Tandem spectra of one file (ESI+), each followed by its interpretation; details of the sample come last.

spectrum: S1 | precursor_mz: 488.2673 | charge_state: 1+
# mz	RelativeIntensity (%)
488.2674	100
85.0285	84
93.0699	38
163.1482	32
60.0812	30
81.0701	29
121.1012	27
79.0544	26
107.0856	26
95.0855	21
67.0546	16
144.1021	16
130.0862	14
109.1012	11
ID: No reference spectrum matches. Ranked ion formulas (unconfirmed): C24H42NO7S+ 0.43. Fragments with one fitting formula: 163.1482 C12H19+, 144.1021 C7H14NO2+, 130.0862 C6H12NO2+, 121.1012 C9H13+, 109.1012 C8H13+, 107.0856 C8H11+, 95.0855 C7H11+, 93.0699 C7H9+, 85.0285 C4H5O2+, 81.0701 C6H9+, 79.0544 C6H7+, 67.0546 C5H7+, 60.0812 C3H10N+. Often a marker: 85.0285 (the acylcarnitine marker); isomers are possible. Elutes at 5.3 min.

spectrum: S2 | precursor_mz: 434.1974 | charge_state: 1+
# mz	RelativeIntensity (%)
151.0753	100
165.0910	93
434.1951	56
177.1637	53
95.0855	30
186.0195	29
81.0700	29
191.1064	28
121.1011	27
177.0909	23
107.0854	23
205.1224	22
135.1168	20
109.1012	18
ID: Likely formula C21H33NO5S ([M+Na]+, ion C21H33NNaO5S+). This ion alone may not settle the call. (p = 0.87). Elutes at 5.7 min.
Peak assignments: m/z 81.0700 C6H9+; m/z 95.0855 C7H11+; m/z 107.0854 C8H11+; m/z 109.1012 C8H13+; m/z 121.1011 C9H13+; m/z 135.1168 C10H15+; m/z 151.0753 C9H11O2+; m/z 165.0910 C10H13O2+; m/z 177.0909 C11H13O2+; m/z 177.1637 C13H21+; m/z 186.0195 C5H9NNaO3S+; m/z 191.1064 C12H15O2+; m/z 205.1224 C13H17O2+; m/z 434.1951 C21H33NNaO5S+ precursor

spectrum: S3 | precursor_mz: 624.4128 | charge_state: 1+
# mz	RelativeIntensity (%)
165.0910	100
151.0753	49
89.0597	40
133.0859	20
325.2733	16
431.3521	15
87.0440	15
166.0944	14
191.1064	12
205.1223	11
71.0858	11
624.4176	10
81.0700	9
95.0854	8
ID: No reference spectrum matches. Ranked ion formulas (unconfirmed): C34H58NO9+ 0.10. Fragments with one fitting formula: 95.0854 C7H11+, 89.0597 C4H9O2+, 87.0440 C4H7O2+, 81.0700 C6H9+, 71.0858 C5H11+. Often a marker: 89.0597 (polyethylene glycol unit); isomers are possible. Elutes at 7.2 min.

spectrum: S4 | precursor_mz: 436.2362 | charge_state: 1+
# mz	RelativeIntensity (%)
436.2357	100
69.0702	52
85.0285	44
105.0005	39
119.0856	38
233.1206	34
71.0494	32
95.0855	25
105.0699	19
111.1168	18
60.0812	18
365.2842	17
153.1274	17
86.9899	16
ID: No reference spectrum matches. Ranked ion formulas (unconfirmed): C20H38NO7S+ 0.29. Fragments with one fitting formula: 153.1274 C10H17O+, 119.0856 C9H11+, 111.1168 C8H15+, 105.0699 C8H9+, 95.0855 C7H11+, 85.0285 C4H5O2+, 71.0494 C4H7O+, 69.0702 C5H9+, 60.0812 C3H10N+. Often a marker: 85.0285 (the acylcarnitine marker); isomers are possible. Elutes at 4.5 min.

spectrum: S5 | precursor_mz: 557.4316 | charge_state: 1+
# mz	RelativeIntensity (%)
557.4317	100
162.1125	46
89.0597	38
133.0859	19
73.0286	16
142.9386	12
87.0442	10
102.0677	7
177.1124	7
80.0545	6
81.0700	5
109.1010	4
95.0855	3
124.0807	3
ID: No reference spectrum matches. No confident formula. Fragments with one fitting formula: 162.1125 C7H16NO3+, 109.1010 C8H13+, 95.0855 C7H11+, 89.0597 C4H9O2+, 87.0442 C4H7O2+, 81.0700 C6H9+, 73.0286 C3H5O2+. Often a marker: 89.0597 (polyethylene glycol unit); isomers are possible. Elutes at 4.6 min.

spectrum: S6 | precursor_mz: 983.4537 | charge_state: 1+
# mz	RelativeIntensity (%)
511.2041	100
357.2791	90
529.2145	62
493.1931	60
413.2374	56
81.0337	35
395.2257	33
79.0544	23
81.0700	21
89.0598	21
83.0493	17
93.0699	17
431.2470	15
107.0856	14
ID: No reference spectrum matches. No confident formula. Fragments with one fitting formula: 107.0856 C8H11+, 93.0699 C7H9+, 89.0598 C4H9O2+, 83.0493 C5H7O+, 81.0700 C6H9+, 81.0337 C5H5O+, 79.0544 C6H7+. Often a marker: 89.0598 (polyethylene glycol unit); isomers are possible. Elutes at 4.5 min.

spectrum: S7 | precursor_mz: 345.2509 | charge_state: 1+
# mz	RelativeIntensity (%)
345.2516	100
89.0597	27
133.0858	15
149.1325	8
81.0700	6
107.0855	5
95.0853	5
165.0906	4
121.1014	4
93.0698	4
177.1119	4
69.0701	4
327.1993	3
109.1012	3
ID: Likely formula C19H34N2O2 ([M+Na]+, ion C19H34N2NaO2+). This ion alone may not settle the call. (p = 0.78). Elutes at 5.5 min.
Peak assignments: m/z 69.0701 C5H9+; m/z 81.0700 C6H9+; m/z 93.0698 C7H9+; m/z 95.0853 C7H11+; m/z 107.0855 C8H11+; m/z 109.1012 C8H13+; m/z 121.1014 C9H13+; m/z 149.1325 C11H17+; m/z 165.0906 C10H13O2+; m/z 345.2516 C19H34N2NaO2+ precursor

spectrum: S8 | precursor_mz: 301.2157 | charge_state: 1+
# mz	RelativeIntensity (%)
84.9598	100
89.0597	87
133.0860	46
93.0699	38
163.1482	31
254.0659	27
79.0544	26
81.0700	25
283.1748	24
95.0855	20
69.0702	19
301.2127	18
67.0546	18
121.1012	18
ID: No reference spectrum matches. No confident formula. Fragments with one fitting formula: 163.1482 C12H19+, 121.1012 C9H13+, 95.0855 C7H11+, 93.0699 C7H9+, 89.0597 C4H9O2+, 81.0700 C6H9+, 79.0544 C6H7+, 69.0702 C5H9+, 67.0546 C5H7+. Often a marker: 89.0597 (polyethylene glycol unit); isomers are possible. Elutes at 5.5 min.

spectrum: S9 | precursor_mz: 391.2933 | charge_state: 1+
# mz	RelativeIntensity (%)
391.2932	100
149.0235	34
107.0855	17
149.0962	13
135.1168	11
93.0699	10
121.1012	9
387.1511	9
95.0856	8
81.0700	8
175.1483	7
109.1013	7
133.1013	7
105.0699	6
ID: Likely formula C21H40N2O3 ([M+Na]+, ion C21H40N2NaO3+). This ion alone may not settle the call. (p = 0.79). Elutes at 5.4 min.
Peak assignments: m/z 81.0700 C6H9+; m/z 93.0699 C7H9+; m/z 95.0856 C7H11+; m/z 105.0699 C8H9+; m/z 107.0855 C8H11+; m/z 109.1013 C8H13+; m/z 121.1012 C9H13+; m/z 135.1168 C10H15+; m/z 149.0962 C10H13O+; m/z 175.1483 C13H19+; m/z 391.2932 C21H40N2NaO3+ precursor

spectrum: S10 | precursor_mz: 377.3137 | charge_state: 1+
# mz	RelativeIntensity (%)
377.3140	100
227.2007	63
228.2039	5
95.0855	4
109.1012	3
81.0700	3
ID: Best ion formula, uncertain: C21H42N2NaO2+. This ion alone may not settle the call. (p = 0.84). Elutes at 6.7 min.
Peak assignments: m/z 81.0700 C6H9+; m/z 95.0855 C7H11+; m/z 109.1012 C8H13+; m/z 227.2007 C14H27O2+; m/z 377.3140 C21H42N2NaO2+ precursor

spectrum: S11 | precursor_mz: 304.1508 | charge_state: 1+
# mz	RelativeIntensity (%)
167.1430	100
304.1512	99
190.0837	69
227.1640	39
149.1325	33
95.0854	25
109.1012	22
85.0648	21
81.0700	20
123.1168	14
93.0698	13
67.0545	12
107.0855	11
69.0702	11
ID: Likely formula C15H23NO4 ([M+Na]+, ion C15H23NNaO4+). This ion alone may not settle the call. (p = 0.87). Elutes at 5.1 min.
Peak assignments: m/z 67.0545 C5H7+; m/z 69.0702 C5H9+; m/z 81.0700 C6H9+; m/z 85.0648 C5H9O+; m/z 93.0698 C7H9+; m/z 95.0854 C7H11+; m/z 107.0855 C8H11+; m/z 109.1012 C8H13+; m/z 123.1168 C9H15+; m/z 149.1325 C11H17+; m/z 167.1430 C11H19O+; m/z 190.0837 C9H13NNaO2+; m/z 227.1640 C13H23O3+ (loss of C2NNaO); m/z 304.1512 C15H23NNaO4+ precursor

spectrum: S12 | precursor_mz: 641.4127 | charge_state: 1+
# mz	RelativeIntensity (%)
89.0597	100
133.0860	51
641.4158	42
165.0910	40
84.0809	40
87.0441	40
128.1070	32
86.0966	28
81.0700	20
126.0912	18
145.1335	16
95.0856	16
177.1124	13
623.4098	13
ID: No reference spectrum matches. No confident formula. Fragments with one fitting formula: 145.1335 C7H17N2O+, 128.1070 C7H14NO+, 95.0856 C7H11+, 89.0597 C4H9O2+, 87.0441 C4H7O2+, 86.0966 C5H12N+, 84.0809 C5H10N+, 81.0700 C6H9+. Often a marker: 89.0597 (polyethylene glycol unit), 86.0966 (leucine or isoleucine immonium), 84.0809 (lysine or pipecolate immonium); isomers are possible. Elutes at 5.1 min.

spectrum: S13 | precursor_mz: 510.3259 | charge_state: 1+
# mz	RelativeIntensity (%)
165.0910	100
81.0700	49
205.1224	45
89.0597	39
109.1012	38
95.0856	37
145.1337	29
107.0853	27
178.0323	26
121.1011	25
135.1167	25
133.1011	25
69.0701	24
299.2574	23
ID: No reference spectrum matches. No confident formula. Fragments with one fitting formula: 145.1337 C7H17N2O+, 135.1167 C10H15+, 121.1011 C9H13+, 109.1012 C8H13+, 107.0853 C8H11+, 95.0856 C7H11+, 89.0597 C4H9O2+, 81.0700 C6H9+, 69.0701 C5H9+. Often a marker: 89.0597 (polyethylene glycol unit); isomers are possible. Elutes at 5.1 min.

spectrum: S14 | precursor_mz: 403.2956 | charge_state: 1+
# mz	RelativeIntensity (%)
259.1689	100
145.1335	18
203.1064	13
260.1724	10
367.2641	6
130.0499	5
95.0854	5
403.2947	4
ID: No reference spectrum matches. Ranked ion formulas (unconfirmed): C24H39N2O3+ 0.41. Fragments with one fitting formula: 145.1335 C7H17N2O+. Elutes at 4.9 min.

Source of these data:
Organism: Homo sapiens
Acquired on: Q Exactive
Study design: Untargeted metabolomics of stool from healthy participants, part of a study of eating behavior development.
Sample metadata: clinical group: healthy; extract: ethanol-water (9:1); method: C18 RP-UHPLC, Q Exactive, positive mode; material: stool
Data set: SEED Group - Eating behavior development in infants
Tags: Metabolomics
Accession: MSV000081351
